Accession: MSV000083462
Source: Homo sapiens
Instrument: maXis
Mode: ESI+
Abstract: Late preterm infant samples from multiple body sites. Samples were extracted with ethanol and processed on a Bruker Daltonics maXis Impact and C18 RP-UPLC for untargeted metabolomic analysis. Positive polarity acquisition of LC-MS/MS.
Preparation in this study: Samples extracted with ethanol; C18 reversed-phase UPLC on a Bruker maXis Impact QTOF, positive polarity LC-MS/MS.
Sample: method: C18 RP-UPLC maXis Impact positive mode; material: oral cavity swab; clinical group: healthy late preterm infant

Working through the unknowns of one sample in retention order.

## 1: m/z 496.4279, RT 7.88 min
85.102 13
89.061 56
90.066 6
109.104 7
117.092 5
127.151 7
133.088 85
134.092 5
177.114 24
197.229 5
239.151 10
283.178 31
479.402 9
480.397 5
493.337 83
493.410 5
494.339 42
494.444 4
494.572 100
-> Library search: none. Formula: undetermined. Small ions: 89.061 C4H9O2+, 85.102 C6H13+. Possible markers: 89.061 (polyethylene glycol unit).

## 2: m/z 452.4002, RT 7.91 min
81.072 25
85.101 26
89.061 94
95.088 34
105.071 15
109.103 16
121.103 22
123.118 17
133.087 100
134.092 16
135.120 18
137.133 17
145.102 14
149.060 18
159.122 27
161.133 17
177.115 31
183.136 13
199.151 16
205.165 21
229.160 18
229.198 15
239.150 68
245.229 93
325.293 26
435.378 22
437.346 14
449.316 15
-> [M+NH4]+ of C24H50O6; a weak lead is CCCCCCCCCCCCCCOCCOCCOCCOCCOCCO or something close to it. A better scan would help confirm this.
Structure candidates for C24H50O6 [M+NH4]+, most likely first: 52% CCCCCCCCCCCCCCOCCOCCOCCOCCOCCO; 48% none of these
Peak assignments: 81.072 C6H9+; 85.101 C6H13+; 105.071 C8H9+; 109.103 C8H13+; 121.103 C9H13+; 123.118 C9H15+; 137.133 C10H17+; 145.102 C11H13+; 161.133 C12H17+; 229.198 C17H25+; 239.150 C10H23O6+; 245.229 C18H29+

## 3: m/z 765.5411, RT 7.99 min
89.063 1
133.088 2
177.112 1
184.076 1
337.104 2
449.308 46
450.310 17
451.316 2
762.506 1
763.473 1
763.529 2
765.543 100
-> Best ion formula, uncertain: C42H79NaO8P+. This ion alone may not settle the call.

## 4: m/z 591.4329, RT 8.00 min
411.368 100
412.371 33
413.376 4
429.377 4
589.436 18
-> Best ion formula, uncertain: C35H59O7+. A better scan would help confirm this.
Structure candidates for C35H58O7 [M+H]+, most likely first: 30% CCC(CCC(C)C1CCC2C3C(=O)C=C4CC(OC5OC(CO)C(O)C(O)C5O)CCC4(C)C3CCC12C)C(C)C; 70% none of these
Peak assignments: 411.368 C29H47O+; 429.377 C29H49O2+

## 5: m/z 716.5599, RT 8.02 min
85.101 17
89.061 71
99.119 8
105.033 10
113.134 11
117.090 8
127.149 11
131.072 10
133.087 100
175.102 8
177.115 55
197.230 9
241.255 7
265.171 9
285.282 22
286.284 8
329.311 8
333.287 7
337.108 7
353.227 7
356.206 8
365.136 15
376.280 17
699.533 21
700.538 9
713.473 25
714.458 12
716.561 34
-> Best ion formula, uncertain: C36H78NO12+. A better scan would help confirm this.
Peak assignments: 85.101 C6H13+; 89.061 C4H9O2+; 105.033 C7H5O+; 113.134 C8H17+; 117.090 C6H13O2+; 127.149 C9H19+; 131.072 C6H11O3+; 133.087 C6H13O3+; 241.255 C16H33O+; 285.282 C18H37O2+; 699.533 C36H75O12+ (NH3 lost); 716.561 C36H78NO12+ precursor

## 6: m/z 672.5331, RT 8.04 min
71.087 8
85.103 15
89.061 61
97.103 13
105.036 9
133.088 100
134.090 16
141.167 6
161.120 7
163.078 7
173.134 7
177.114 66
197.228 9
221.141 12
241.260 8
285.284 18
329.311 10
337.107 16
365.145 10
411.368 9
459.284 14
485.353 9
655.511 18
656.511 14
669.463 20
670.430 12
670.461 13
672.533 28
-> Best ion formula, uncertain: C34H74NO11+. A better scan would help confirm this.
Structure candidates for C34H70O11 [M+NH4]+, most likely first: 24% CCCCCCCCCCCCCCOCCOCCOCCOCCOCCOCCOCCOCCOCCOCCO; 4% CCCCCCCOCCOCCOCCOCCOCCOCCOCCOCCOCCOCCOCCCCCCC; 3% CCCCCCCCOCCOCCOCCOCCOCCOCCOCCOCCOCCOCCOCCCCCC; 69% none of these
Peak assignments: 71.087 C5H11+; 85.103 C6H13+; 89.061 C4H9O2+; 97.103 C7H13+; 133.088 C6H13O3+; 173.134 C13H17+; 177.114 C8H17O4+; 197.228 C14H29+; 459.284 C20H43O11+; 672.533 C34H74NO11+ precursor

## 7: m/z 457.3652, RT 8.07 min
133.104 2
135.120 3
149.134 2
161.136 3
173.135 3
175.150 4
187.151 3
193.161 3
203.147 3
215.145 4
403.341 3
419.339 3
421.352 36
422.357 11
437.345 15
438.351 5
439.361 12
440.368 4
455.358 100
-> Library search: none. Ranked ion formulas (unconfirmed): C30H49O3+ (81% of fragment height).

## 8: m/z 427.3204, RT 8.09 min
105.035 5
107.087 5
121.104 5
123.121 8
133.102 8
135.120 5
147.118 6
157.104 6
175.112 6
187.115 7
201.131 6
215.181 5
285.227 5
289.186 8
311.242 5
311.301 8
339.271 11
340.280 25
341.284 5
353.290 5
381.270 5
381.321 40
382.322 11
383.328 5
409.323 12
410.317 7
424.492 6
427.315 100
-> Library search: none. Formula: undetermined. Small ions: 107.087 C8H11+.

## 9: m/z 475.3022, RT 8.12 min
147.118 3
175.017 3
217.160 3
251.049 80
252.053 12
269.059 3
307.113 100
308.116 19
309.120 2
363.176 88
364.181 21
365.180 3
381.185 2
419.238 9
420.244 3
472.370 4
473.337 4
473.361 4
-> Likely formula C28H43O4P ([M+H]+, ion C28H44O4P+). Class: Organic phosphoric acids and derivatives.
Structure candidates for C28H43O4P [M+H]+, most likely first: 30% bis(2,4-ditert-butylphenyl) hydrogen phosphate, CC(C)(C)c1ccc(OP(=O)(O)Oc2ccc(C(C)(C)C)cc2C(C)(C)C)c(C(C)(C)C)c1; 7% bis(2,6-ditert-butylphenyl) hydrogen phosphate, CC(C)(C)c1cccc(C(C)(C)C)c1OP(=O)(O)Oc1c(C(C)(C)C)cccc1C(C)(C)C; 4% CC(C)(C)CC(C)(C)c1ccc(OP(=O)(O)Oc2ccc(C(C)(C)CC(C)(C)C)cc2)cc1; 3% bis(3,5-ditert-butylphenyl) hydrogen phosphate, CC(C)(C)c1cc(OP(=O)(O)Oc2cc(C(C)(C)C)cc(C(C)(C)C)c2)cc(C(C)(C)C)c1; 56% none of these
Peak assignments: 307.113 C16H20O4P+; 363.176 C20H28O4P+; 419.238 C24H36O4P+ (C4H8 lost)

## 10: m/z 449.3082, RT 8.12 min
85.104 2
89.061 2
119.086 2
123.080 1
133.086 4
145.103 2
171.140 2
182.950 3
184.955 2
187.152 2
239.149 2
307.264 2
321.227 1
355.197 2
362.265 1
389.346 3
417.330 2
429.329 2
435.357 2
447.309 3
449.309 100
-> Best ion formula, uncertain: C28H42NaO3+. This ion alone may not settle the call.

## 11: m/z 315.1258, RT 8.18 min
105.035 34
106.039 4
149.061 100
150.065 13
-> [M+H]+ of C18H18O5; probably Diethylene glycol dibenzoate, O=C(OCCOCCOC(=O)c1ccccc1)c1ccccc1 or a near isomer.
Structure candidates for C18H18O5 [M+H]+, most likely first: 45% Diethylene glycol dibenzoate, O=C(OCCOCCOC(=O)c1ccccc1)c1ccccc1; 55% none of these
Peak assignments: 105.035 C7H5O+; 149.061 C9H9O2+

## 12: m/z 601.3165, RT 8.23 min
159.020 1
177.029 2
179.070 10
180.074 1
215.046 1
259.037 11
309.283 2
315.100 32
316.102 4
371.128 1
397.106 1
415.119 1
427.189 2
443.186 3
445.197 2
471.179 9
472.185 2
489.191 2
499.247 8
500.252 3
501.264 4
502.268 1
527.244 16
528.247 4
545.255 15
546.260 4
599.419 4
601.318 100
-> Likely formula C28H51O10P ([M+Na]+, ion C28H51NaO10P+). A better scan would help confirm this.
Peak assignments: 177.029 C4H11NaO4P+; 309.283 C20H37O2+; 427.189 C19H33NaO7P+; 471.179 C20H33NaO9P+; 489.191 C20H35NaO10P+; 527.244 C24H41NaO9P+ (C4H10O lost); 545.255 C24H43NaO10P+ (C4H8 lost); 601.318 C28H51NaO10P+ precursor

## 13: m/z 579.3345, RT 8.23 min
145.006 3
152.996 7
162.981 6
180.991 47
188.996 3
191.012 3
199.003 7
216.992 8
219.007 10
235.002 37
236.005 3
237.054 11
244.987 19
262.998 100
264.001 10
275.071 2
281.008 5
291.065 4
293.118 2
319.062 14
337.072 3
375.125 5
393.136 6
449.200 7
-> Best ion formula, uncertain: C28H52O10P+. A better scan would help confirm this.

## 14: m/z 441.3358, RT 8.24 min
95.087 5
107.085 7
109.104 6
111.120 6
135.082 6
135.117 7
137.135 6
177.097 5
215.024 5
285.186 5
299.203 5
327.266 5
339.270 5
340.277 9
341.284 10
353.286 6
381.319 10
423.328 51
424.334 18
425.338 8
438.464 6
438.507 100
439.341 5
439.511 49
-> Best ion formula, uncertain: C29H45O3+. A better scan would help confirm this.

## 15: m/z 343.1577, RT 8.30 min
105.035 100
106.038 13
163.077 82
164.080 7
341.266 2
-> Tentatively Di(propylene glycol) dibenzoate, CC(COCC(C)OC(=O)c1ccccc1)OC(=O)c1ccccc1 (C20H22O5, [M+H]+).
Structure candidates for C20H22O5 [M+H]+, most likely first: 61% Di(propylene glycol) dibenzoate, CC(COCC(C)OC(=O)c1ccccc1)OC(=O)c1ccccc1; 11% 2-(2-benzoyloxypropoxy)propyl benzoate, CC(COC(=O)c1ccccc1)OCC(C)OC(=O)c1ccccc1; 10% 3-(3-benzoyloxypropoxy)propyl benzoate, O=C(OCCCOCCCOC(=O)c1ccccc1)c1ccccc1; 9% 2-(1-benzoyloxypropan-2-yloxy)propyl benzoate, CC(COC(=O)c1ccccc1)OC(C)COC(=O)c1ccccc1; 9% none of these
Peak assignments: 105.035 C7H5O+; 163.077 C10H11O2+

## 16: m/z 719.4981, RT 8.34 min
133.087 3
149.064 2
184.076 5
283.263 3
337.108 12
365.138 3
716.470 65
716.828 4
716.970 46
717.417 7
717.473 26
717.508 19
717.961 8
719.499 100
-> Best ion formula, uncertain: C36H72NaO12+.

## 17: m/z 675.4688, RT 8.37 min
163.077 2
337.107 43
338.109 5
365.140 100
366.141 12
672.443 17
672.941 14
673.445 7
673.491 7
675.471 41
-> Best ion formula, uncertain: C34H68NaO11+. This ion alone may not settle the call.

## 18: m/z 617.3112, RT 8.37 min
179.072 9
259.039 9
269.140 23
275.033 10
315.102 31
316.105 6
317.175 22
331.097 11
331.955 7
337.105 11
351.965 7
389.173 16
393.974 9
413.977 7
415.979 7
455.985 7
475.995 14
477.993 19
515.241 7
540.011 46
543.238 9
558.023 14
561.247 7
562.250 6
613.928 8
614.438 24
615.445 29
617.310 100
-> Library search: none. Formula: undetermined. Neutral losses: C4H8 to 561.247.

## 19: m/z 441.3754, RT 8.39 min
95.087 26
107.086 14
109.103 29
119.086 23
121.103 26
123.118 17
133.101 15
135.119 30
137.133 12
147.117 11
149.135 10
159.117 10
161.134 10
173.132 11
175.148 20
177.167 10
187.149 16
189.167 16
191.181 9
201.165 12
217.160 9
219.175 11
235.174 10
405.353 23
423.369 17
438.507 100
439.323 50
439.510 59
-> Composition C30H49O2+; not identified further. A better scan would help confirm this.
